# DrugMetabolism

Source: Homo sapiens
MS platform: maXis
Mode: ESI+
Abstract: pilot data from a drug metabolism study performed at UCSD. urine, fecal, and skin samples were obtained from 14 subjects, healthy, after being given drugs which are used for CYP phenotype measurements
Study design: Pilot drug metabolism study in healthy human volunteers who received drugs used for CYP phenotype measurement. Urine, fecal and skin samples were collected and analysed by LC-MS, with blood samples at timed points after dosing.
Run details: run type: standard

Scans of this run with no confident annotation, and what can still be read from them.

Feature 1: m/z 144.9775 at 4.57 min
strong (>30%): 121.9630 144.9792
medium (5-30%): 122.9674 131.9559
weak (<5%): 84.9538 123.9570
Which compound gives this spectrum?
Likely inorganic or metal-containing ion. This scan alone may not settle the call. Estimated probability 0.76.

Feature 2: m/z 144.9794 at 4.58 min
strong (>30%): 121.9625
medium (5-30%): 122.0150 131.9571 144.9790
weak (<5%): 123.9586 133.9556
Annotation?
Likely inorganic or metal-containing ion. This scan alone may not settle the call. Estimated probability 0.76.

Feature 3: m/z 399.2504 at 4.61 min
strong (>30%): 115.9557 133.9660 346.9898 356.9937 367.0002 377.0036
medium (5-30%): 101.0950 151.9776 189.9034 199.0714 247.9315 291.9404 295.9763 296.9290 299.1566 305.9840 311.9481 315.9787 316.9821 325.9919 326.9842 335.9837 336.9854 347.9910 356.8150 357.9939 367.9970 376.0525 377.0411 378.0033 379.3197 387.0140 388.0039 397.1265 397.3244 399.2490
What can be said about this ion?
Composition C18H40O7P+; not identified further. Much of the strong signal is not assigned to this ion.
